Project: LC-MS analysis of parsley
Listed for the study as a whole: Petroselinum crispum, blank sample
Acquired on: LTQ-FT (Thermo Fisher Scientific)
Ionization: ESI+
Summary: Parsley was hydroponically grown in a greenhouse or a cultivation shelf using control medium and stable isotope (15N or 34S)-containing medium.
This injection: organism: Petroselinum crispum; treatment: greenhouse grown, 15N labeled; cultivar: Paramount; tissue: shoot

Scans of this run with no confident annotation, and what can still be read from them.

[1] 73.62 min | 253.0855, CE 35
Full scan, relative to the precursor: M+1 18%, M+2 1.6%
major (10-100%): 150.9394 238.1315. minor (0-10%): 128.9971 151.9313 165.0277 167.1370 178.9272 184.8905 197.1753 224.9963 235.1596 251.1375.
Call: Ion formula probably C16H13O3+. This scan alone may not settle the call. Much of the strong signal is not assigned to this ion.

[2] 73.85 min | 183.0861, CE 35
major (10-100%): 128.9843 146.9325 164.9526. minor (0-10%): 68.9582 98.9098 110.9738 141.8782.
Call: Ion formula probably C6H15O6+. Much of the strong signal is not assigned to this ion.

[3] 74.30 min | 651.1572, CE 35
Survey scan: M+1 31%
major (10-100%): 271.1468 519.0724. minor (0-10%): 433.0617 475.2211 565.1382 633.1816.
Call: Composition C29H31O17+; not identified further. This scan alone may not settle the call.

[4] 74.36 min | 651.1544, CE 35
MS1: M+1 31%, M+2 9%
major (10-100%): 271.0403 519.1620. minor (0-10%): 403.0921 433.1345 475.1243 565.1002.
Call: Composition C29H31O17+; not identified further. This scan alone may not settle the call.

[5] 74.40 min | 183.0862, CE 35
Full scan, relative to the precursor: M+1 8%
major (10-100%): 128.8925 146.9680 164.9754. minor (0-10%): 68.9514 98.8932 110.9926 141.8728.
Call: Ion formula probably C6H15O6+. Much of the strong signal is not assigned to this ion.

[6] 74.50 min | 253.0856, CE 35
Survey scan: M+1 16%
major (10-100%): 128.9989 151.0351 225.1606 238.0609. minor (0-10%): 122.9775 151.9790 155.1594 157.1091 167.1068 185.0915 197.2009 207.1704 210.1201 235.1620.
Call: Ion formula probably C16H13O3+. Much of the strong signal is not assigned to this ion.

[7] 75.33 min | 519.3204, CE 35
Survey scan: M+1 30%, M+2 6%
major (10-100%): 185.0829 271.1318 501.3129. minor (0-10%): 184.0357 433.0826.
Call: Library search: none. Ranked ion formulas (unconfirmed): C32H43N2O4+ 0.56; C24H47N4O6S+ 0.44. Top candidate: [M+H]+ of C32H42N2O4. Under C32H43N2O4+: fragments: 501.3129 C32H41N2O3+, 271.1318 C17H19O3+.

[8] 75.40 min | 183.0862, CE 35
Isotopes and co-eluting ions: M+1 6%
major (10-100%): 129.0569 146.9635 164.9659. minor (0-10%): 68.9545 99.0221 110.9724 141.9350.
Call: Ion formula probably C6H15O6+. Much of the strong signal is not assigned to this ion.

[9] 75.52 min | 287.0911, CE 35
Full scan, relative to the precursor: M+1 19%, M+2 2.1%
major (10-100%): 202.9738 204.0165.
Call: Ion formula probably C16H15O5+. This scan alone may not settle the call. Much of the strong signal is not assigned to this ion.

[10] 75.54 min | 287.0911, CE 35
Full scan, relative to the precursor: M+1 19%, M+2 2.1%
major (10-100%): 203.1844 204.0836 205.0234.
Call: Ion formula probably C16H15O5+. This scan alone may not settle the call. Much of the strong signal is not assigned to this ion.

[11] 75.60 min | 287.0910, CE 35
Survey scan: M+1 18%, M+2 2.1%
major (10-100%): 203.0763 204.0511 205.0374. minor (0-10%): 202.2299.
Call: Ion formula probably C16H15O5+. This scan alone may not settle the call. Much of the strong signal is not assigned to this ion.

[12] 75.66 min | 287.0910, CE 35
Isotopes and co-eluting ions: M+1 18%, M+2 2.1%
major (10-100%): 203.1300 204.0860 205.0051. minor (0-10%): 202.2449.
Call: Ion formula probably C16H15O5+. This scan alone may not settle the call. Much of the strong signal is not assigned to this ion.

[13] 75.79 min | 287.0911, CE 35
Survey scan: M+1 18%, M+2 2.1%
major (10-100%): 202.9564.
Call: Ion formula probably C16H15O5+. This scan alone may not settle the call. Much of the strong signal is not assigned to this ion.

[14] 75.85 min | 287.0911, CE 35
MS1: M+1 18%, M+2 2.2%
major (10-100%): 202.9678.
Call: Ion formula probably C16H15O5+. This scan alone may not settle the call. Much of the strong signal is not assigned to this ion.

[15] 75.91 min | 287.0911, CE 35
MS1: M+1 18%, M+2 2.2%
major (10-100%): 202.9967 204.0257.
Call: Ion formula probably C16H15O5+. This scan alone may not settle the call.
Chance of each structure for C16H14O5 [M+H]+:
  Oxypeucedanin, CC1(C)OC1COc1c2ccoc2cc2oc(=O)ccc12 0.21
  Pabulenol, C=C(C)C(O)COc1c2ccoc2cc2oc(=O)ccc12 0.03
  none of these 0.76

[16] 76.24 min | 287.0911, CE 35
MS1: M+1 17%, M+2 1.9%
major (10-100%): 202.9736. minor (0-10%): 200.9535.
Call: Ion formula probably C16H15O5+. This scan alone may not settle the call. Much of the strong signal is not assigned to this ion.

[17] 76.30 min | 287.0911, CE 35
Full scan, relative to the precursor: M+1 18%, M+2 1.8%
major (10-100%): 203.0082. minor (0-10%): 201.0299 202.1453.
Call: Ion formula probably C16H15O5+. This scan alone may not settle the call. Much of the strong signal is not assigned to this ion.

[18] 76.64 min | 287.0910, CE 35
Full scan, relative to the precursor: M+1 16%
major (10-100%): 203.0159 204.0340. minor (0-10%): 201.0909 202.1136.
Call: Ion formula probably C16H15O5+. This scan alone may not settle the call. Much of the strong signal is not assigned to this ion.

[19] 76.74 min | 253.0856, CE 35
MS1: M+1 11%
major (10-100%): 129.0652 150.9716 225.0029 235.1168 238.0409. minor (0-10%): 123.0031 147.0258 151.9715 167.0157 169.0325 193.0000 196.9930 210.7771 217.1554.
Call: Ion formula probably C16H13O3+. This scan alone may not settle the call. Much of the strong signal is not assigned to this ion.

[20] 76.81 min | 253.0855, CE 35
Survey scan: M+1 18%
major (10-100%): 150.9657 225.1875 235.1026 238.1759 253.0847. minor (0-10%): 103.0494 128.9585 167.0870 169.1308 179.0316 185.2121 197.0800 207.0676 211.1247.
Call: Ion formula probably C16H13O3+. This scan alone may not settle the call. Much of the strong signal is not assigned to this ion.

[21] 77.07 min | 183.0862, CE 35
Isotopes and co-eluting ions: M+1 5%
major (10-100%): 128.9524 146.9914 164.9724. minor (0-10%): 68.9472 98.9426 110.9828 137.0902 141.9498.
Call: Ion formula probably C6H15O6+. Much of the strong signal is not assigned to this ion.

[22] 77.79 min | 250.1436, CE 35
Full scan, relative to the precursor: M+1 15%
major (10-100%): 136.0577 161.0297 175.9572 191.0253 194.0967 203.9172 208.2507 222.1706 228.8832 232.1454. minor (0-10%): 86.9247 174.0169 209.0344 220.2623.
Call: Ion formula probably C14H20NO3+. Much of the strong signal is not assigned to this ion.

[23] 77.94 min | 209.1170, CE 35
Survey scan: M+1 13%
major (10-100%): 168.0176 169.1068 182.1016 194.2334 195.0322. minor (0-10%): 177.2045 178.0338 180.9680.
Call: Ion formula probably C12H17O3+. Much of the strong signal is not assigned to this ion.

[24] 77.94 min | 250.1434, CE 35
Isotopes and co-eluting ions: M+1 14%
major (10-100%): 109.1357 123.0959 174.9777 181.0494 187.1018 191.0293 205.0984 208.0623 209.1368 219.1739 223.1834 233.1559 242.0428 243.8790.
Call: Ion formula probably C14H20NO3+. Much of the strong signal is not assigned to this ion.

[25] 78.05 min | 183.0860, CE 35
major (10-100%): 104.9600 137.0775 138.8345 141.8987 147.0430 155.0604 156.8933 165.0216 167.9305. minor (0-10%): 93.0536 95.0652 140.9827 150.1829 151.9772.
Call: Ion formula probably C6H15O6+. This scan alone may not settle the call. Much of the strong signal is not assigned to this ion.

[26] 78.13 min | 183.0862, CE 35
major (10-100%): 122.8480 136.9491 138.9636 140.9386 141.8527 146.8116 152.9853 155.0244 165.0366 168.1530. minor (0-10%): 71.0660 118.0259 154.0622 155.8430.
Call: Ion formula probably C6H15O6+. This scan alone may not settle the call. Much of the strong signal is not assigned to this ion.

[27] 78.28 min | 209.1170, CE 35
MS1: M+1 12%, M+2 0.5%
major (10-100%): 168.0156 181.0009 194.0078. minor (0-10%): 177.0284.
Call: Ion formula probably C12H17O3+. Much of the strong signal is not assigned to this ion.

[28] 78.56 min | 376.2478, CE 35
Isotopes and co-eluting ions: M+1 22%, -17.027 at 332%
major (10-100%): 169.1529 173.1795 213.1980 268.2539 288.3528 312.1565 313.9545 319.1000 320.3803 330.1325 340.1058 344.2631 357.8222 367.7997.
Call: Ion formula probably C22H34NO4+. Much of the strong signal is not assigned to this ion.

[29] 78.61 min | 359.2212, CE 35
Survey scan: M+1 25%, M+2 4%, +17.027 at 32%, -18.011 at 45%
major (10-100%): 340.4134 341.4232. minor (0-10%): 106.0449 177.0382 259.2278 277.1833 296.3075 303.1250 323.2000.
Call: Ion formula probably C22H31O4+. Another ion of the same compound would help confirm this. Much of the strong signal is not assigned to this ion.
